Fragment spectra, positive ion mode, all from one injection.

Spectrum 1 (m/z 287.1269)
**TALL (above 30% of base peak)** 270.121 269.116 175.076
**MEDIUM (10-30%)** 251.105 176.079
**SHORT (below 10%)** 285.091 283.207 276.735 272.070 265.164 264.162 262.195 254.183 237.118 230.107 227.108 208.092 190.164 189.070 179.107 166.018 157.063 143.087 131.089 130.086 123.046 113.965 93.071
Likely formula C17H18O4 ([M+H]+, ion C17H19O4+). Estimated probability 0.79. tR 3.9 min.
Peak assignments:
  93.071 C7H9+
  143.087 C11H11+
  175.076 C11H11O2+
  179.107 C11H15O2+
  189.070 C15H9+ loss of C2H10O4
  227.108 C15H15O2+ loss of C2H4O2
  251.105 C17H15O2+ loss of 2 H2O
  269.116 C17H17O3+ loss of H2O

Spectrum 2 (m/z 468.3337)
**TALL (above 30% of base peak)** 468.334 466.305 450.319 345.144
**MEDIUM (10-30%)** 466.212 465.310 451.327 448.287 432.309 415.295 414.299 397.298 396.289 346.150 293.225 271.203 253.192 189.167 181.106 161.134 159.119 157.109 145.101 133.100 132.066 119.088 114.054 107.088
Low-mass fragments fit 145.101 C11H13+, 132.066 C5H10NO3+. No confident formula. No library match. tR 4.0 min.

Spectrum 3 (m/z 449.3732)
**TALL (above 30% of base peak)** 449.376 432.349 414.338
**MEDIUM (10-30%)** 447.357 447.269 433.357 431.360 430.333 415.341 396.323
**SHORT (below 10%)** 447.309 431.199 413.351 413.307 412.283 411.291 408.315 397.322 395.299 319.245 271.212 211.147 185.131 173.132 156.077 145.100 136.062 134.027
Ion formula probably C27H49N2O3+. A better scan would help confirm this. Estimated probability 0.90. tR 4.0 min.
Peak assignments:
  173.132 C13H17+
  211.147 C16H19+
  396.323 C27H42NO+ loss of 2 H2O + NH3
  397.322 C26H41N2O+ loss of CH8O2
  413.351 C27H45N2O+ loss of 2 H2O
  414.338 C27H44NO2+ loss of H2O + NH3
  431.360 C27H47N2O2+ loss of H2O
  432.349 C27H46NO3+ loss of NH3
  449.376 C27H49N2O3+ (precursor)

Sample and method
Source: Mus musculus
Acquired on: maXis
Material: cecum
Treatment: control with PIC
Dataset: CalTech murine model autism study
Tags: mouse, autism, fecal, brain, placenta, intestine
